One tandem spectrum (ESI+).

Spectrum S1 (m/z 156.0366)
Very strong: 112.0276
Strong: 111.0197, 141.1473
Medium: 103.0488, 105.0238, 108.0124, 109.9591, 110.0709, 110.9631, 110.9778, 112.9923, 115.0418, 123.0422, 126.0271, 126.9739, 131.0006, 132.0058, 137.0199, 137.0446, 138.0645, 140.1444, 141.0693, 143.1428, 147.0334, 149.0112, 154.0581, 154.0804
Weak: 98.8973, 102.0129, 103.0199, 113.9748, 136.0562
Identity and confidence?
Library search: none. No formula scored well. Neutral losses: C2H7N to 110.9778. Retention 0.3 min.

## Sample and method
Sample origin: Streptococcus mutans
Acquired on: maXis
Preparation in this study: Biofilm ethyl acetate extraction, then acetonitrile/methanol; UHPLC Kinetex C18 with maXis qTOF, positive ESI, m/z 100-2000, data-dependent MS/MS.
Sample metadata: material: biofilm extract
Study: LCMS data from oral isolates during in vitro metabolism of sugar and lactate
